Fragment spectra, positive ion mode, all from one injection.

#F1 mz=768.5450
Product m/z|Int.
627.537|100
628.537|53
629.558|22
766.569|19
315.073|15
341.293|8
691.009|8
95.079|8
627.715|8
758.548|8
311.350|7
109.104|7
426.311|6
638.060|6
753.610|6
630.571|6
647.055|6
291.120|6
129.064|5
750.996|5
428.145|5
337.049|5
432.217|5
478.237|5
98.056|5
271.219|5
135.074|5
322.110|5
Tentative composition C43H79NO8P+. Elutes at 8.5 min.

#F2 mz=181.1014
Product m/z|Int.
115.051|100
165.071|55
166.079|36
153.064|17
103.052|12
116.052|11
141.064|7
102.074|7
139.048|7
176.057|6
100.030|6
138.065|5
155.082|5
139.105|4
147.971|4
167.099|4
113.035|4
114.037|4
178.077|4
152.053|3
No formula scored well. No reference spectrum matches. Elutes at 8.6 min.

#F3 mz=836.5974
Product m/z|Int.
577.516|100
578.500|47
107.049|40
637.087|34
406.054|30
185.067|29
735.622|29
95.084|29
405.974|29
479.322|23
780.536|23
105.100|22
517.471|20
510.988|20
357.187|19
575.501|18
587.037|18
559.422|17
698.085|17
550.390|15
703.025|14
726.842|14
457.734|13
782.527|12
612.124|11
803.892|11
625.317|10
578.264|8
Precursor loses C4H8 to 780.536. Fragments with one fitting formula: 107.049 C7H7O+. No formula scored well. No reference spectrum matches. Elutes at 8.9 min.

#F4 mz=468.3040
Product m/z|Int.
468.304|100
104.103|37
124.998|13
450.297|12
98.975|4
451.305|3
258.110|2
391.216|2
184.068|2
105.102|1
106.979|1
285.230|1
Tentative composition C22H47NO7P+. This scan alone may not settle the call. Elutes at 9.0 min.

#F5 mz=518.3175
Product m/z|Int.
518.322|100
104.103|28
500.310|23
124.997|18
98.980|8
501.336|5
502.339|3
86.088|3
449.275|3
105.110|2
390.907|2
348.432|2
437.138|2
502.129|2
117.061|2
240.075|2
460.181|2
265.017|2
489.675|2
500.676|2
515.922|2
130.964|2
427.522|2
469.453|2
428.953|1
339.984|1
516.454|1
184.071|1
Tentative composition C24H50NNaO7P+. Elutes at 9.1 min.

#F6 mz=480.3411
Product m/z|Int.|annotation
480.343|100|C24H51NO6P+ precursor
341.302|23|C21H41O3+ (C3H10NO3P lost)
104.106|16|C5H14NO+
124.992|8|
98.982|5|
411.393|2|
305.943|2|
346.000|2|
462.971|2|
465.401|2|
240.086|1|
339.967|1|
267.001|1|
299.054|1|
448.312|1|
371.228|1|
464.366|1|
298.083|1|
421.099|1|
478.249|1|
343.264|1|
346.783|1|
399.318|1|
Tentatively the lipid LPC O-16:1 (C24H50NO6P, [M+H]+). Estimated probability 0.58. Elutes at 10.1 min.

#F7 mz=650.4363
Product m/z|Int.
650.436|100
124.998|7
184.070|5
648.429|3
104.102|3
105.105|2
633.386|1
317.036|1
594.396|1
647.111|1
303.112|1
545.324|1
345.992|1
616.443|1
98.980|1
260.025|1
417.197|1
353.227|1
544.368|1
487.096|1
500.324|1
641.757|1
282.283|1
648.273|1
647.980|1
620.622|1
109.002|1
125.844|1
Tentative composition C33H65NO9P+. Elutes at 10.1 min.

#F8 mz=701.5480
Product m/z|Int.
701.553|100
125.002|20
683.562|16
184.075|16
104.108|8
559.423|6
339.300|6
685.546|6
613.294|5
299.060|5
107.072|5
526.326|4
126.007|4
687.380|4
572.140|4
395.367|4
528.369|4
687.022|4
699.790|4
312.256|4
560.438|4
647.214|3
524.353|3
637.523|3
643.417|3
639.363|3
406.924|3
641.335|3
Tentative composition C39H78N2O6P+. This scan alone may not settle the call. Elutes at 10.3 min.

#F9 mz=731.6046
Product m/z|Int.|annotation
731.602|100|C41H84N2O6P+ precursor
124.998|38|
184.079|18|
98.978|7|
104.105|6|
728.544|4|
185.081|3|
143.013|3|
715.490|3|
125.997|3|
567.225|2|
713.590|2|C41H82N2O5P+ (H2O lost)
591.516|2|C33H72N2O4P+ (C8H12O2 lost)
618.282|2|
726.104|2|
105.071|2|
186.081|2|
671.410|2|
123.116|2|C9H15+
338.280|2|
121.070|2|
245.261|2|
530.660|2|
600.504|2|
546.700|2|
701.074|2|
714.591|2|
496.354|2|
Tentative composition C41H84N2O6P+. This scan alone may not settle the call. Estimated probability 0.74. Elutes at 11.0 min.

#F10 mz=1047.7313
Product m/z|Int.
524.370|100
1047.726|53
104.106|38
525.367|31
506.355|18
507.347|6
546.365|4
Ion formula C52H109N2O14P2+; adduct and structure open. Some main peaks are unassigned, so the spectrum may be mixed. Elutes at 11.0 min.

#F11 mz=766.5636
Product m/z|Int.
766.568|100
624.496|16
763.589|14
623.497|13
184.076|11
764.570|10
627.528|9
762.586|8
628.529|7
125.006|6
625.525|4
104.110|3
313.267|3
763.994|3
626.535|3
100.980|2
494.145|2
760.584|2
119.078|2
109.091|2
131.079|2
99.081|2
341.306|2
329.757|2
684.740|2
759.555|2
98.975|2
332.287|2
Tentative composition C44H81NO7P+. This scan alone may not settle the call. Elutes at 11.3 min.

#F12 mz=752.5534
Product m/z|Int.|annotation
361.278|100|
392.288|45|C20H43NO4P+
611.535|23|C41H71O3+ (C2H8NO4P lost)
752.562|20|C43H79NO7P+ precursor
613.552|16|C41H73O3+ (C2H6NO4P lost)
612.543|15|C37H75NO3P+ (C6H4O4 lost)
362.273|14|
393.313|10|C28H41O+
363.278|9|
749.580|9|
484.283|8|
294.321|7|
448.322|7|
389.301|6|C25H41O3+
119.085|6|C9H11+
391.289|5|
614.549|5|
750.465|5|
129.058|5|
109.099|5|
530.050|5|
133.126|4|
695.451|4|
363.407|4|
390.393|4|
648.839|4|
678.483|4|C39H69NO6P+ (C4H10O lost)
697.469|4|
Ion formula C43H79NO7P+; adduct and structure open. Class: Glycerophospholipids. Estimated probability 0.98. Elutes at 11.6 min.

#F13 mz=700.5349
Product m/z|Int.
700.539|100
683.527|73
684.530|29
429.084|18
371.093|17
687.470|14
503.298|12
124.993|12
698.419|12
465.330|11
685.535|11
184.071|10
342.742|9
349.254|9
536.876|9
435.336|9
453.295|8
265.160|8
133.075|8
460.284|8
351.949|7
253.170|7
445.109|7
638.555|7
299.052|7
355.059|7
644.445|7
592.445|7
Fragments with one fitting formula: 133.075 C8H9N2+. No formula scored well. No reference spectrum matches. Elutes at 11.9 min.

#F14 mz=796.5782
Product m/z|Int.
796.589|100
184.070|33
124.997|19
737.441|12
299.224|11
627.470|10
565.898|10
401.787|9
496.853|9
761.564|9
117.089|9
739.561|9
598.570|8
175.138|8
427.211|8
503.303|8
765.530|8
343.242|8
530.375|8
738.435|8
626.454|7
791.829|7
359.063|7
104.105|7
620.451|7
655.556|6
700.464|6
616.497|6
Tentative composition C45H83NO8P+. Elutes at 12.0 min.

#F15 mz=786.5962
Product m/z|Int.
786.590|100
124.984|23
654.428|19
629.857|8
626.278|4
Tentative composition C44H85NO8P+. This scan alone may not settle the call. Elutes at 12.0 min.

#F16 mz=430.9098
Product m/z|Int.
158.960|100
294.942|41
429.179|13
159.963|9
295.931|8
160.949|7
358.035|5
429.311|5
Likely inorganic or metal-containing ion. Estimated probability 0.80. Elutes at 12.8 min.

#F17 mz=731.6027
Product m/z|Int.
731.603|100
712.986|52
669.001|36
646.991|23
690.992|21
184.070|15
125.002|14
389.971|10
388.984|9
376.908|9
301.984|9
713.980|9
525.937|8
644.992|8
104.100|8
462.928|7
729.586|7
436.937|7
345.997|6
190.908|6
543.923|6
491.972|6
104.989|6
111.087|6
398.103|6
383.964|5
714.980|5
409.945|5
Tentative composition C41H84N2O6P+. Some main peaks are unassigned, so the spectrum may be mixed. Elutes at 15.2 min.

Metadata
Organism or sample type: Homo sapiens
MS platform: micrOTOF-Q II
Study design: Cells infected with SARS-CoV-2 are studied by metabolomics and lipidomics using HPLC-MS to find biomarkers of the inflammatory condition.
Data set: Study on the metabolomics and lipidomics approach of cells infected by SARS-CoV-2 virus
Repository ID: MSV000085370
